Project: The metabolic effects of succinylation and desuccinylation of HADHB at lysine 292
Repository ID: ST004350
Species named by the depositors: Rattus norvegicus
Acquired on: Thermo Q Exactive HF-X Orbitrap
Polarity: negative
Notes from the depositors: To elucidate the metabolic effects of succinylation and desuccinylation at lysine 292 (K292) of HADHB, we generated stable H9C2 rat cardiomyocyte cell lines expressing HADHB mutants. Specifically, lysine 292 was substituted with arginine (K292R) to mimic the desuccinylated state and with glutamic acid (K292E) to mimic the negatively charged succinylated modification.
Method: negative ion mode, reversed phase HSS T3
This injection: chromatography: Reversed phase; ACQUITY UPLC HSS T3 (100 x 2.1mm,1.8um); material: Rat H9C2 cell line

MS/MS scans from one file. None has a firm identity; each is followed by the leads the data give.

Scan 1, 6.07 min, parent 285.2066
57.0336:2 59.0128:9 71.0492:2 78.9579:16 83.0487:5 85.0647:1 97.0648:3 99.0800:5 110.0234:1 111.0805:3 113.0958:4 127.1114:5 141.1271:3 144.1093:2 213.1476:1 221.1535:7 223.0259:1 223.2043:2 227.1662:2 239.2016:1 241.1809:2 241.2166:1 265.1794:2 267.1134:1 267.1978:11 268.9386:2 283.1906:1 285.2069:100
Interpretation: Fragments with one fitting formula: 59.0128 C2H3O2-, 57.0336 C3H5O-. No confident formula. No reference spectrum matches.

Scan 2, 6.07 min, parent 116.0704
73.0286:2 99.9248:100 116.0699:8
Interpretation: Composition C5H10NO2-; not identified further. Some main peaks are unassigned, so the spectrum may be mixed.

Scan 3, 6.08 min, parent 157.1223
57.0336:4[C3H5O-] 59.0127:70[C2H3O2-] 60.0162:2 69.0331:2 71.0125:1 75.0075:7 78.9578:7 83.0493:2 85.0286:2 85.0647:2 95.0493:3[C6H7O-] 96.9682:18 97.0646:9[C6H9O-] 97.9305:4 99.0079:1 111.0804:11[C7H11O-] 112.9217:9 112.9539:4 113.0597:6[C6H9O2-] 113.0957:17[C7H13O-] 114.9332:14 115.0020:14 115.9195:3 127.0019:3 139.0744:7 157.1232:100[C9H17O2- precursor]
Interpretation: Likely formula C9H18O2 ([M-H]-, ion C9H17O2-).

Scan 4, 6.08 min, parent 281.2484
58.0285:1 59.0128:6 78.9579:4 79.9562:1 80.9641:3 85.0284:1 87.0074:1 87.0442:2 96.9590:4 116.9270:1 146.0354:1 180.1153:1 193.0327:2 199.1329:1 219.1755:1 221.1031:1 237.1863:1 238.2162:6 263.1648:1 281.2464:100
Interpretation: Best ion formula, uncertain: C18H33O2-. A better scan would help confirm this.

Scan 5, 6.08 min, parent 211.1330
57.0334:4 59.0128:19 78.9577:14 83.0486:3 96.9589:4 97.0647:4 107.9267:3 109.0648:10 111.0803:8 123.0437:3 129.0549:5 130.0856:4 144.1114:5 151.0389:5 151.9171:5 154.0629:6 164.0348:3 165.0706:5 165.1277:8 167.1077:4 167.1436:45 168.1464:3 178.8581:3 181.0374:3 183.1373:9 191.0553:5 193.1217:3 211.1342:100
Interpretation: Mass differences fit CO to 183.1373, CO2 to 167.1436, CH2O2 to 165.1277. Fragments with one fitting formula: 167.1436 C11H19O-, 165.1277 C11H17O-, 129.0549 C6H9O3-, 59.0128 C2H3O2-, 57.0334 C3H5O-. No confident formula. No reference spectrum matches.

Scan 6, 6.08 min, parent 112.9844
57.0337:2 68.9945:100[CF3-] 85.0284:6 112.9847:5[C2F3O2- precursor]
Interpretation: [M-H]- of C2HF3O2, probably Trifluoroacetic acid, O=C(O)C(F)(F)F. Class: Carboxylic acids and derivatives.
Candidates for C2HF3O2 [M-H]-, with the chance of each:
  0.82 Trifluoroacetic acid, O=C(O)C(F)(F)F
  0.18 not listed

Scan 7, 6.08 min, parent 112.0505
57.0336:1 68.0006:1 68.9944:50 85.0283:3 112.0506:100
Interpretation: Best ion formula, uncertain: C4H6N3O-.

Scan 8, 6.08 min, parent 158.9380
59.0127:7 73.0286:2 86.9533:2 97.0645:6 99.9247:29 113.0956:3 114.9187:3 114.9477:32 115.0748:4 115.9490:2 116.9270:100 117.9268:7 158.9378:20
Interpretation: Likely inorganic or metal-containing ion.
